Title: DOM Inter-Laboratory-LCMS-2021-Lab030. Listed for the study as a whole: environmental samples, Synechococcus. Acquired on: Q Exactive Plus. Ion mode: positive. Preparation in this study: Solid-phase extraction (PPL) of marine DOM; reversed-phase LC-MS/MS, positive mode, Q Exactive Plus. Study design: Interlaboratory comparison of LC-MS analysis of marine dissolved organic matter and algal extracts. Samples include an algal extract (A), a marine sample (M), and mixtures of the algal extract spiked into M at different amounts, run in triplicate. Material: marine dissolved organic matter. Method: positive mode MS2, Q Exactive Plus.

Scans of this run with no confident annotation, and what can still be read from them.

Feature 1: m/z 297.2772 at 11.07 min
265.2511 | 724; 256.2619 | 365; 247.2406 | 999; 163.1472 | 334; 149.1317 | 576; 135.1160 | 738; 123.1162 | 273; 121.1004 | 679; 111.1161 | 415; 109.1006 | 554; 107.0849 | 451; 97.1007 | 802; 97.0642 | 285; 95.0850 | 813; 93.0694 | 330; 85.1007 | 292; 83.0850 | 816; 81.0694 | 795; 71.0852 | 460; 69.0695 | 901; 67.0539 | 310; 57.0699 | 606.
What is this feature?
A weak lead: FA 18:1 methyl ester, C19H36O2, [M+H]+. (p = 0.65).
Annotated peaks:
57.0699 C4H9+
67.0539 C5H7+
69.0695 C5H9+
71.0852 C5H11+
81.0694 C6H9+
83.0850 C6H11+
85.1007 C6H13+
93.0694 C7H9+
95.0850 C7H11+
97.0642 C6H9O+
97.1007 C7H13+
107.0849 C8H11+
109.1006 C8H13+
111.1161 C8H15+
121.1004 C9H13+
123.1162 C9H15+
135.1160 C10H15+
149.1317 C11H17+
163.1472 C12H19+
247.2406 C18H31+ (loss of CH6O2)
265.2511 C18H33O+ (loss of CH4O)

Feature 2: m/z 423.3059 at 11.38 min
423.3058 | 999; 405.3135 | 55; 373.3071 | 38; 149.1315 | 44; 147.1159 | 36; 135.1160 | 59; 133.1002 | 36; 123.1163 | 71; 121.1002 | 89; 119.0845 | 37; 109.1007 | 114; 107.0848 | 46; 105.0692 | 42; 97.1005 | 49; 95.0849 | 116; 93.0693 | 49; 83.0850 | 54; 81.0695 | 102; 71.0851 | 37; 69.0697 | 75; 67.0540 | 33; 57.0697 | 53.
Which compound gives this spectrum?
Tentative composition C23H44NaO5+. (p = 0.65).
Annotated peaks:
57.0697 C4H9+
67.0540 C5H7+
69.0697 C5H9+
71.0851 C5H11+
81.0695 C6H9+
83.0850 C6H11+
93.0693 C7H9+
95.0849 C7H11+
97.1005 C7H13+
105.0692 C8H9+
107.0848 C8H11+
109.1007 C8H13+
119.0845 C9H11+
121.1002 C9H13+
123.1163 C9H15+
133.1002 C10H13+
135.1160 C10H15+
147.1159 C11H15+
149.1315 C11H17+
423.3058 C23H44NaO5+ (precursor)

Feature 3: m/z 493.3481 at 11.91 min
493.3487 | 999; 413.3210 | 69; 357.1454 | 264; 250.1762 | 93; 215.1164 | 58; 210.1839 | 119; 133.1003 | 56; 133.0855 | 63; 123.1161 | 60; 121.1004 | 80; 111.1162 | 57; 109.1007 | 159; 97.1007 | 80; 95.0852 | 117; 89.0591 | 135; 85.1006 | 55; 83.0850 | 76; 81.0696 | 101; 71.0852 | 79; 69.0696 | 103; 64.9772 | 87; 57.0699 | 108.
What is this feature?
Tentative composition C27H50NaO6+. This ion alone may not settle the call. (p = 0.74).
Annotated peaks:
57.0699 C4H9+
69.0696 C5H9+
71.0852 C5H11+
81.0696 C6H9+
83.0850 C6H11+
85.1006 C6H13+
95.0852 C7H11+
97.1007 C7H13+
109.1007 C8H13+
111.1162 C8H15+
121.1004 C9H13+
123.1161 C9H15+
133.1003 C10H13+
413.3210 C22H46NaO5+ (loss of C5H4O)
493.3487 C27H50NaO6+ (precursor)

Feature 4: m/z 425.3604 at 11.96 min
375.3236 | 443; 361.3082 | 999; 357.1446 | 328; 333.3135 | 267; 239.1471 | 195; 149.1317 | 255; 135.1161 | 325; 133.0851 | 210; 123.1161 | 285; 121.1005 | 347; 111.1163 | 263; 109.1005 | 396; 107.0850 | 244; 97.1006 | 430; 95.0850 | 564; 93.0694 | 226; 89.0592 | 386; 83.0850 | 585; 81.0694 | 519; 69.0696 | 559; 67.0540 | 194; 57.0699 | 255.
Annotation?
C26H49O4+; most likely C26H48O4 as [M+H]+. No structure assigned. (p = 0.82).
Annotated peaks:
57.0699 C4H9+
67.0540 C5H7+
69.0696 C5H9+
81.0694 C6H9+
83.0850 C6H11+
93.0694 C7H9+
95.0850 C7H11+
97.1006 C7H13+
107.0850 C8H11+
109.1005 C8H13+
111.1163 C8H15+
121.1005 C9H13+
123.1161 C9H15+
135.1161 C10H15+
149.1317 C11H17+
333.3135 C23H41O+ (loss of C3H8O3)
361.3082 C24H41O2+ (loss of C2H8O2)
375.3236 C25H43O2+ (loss of CH6O2)

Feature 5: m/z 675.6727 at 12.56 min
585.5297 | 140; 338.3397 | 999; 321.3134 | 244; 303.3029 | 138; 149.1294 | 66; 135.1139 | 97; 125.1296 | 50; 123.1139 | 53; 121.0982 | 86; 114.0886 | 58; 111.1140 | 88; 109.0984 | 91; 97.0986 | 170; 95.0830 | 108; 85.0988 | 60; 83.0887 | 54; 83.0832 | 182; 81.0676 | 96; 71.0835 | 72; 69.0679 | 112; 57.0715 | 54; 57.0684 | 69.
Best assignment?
A weak lead: FA 22:1 amide, C22H43NO, [2M+H]+. This ion alone may not settle the call. (p = 0.83).
Annotated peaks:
303.3029 C22H39+
321.3134 C22H41O+
338.3397 C22H44NO+
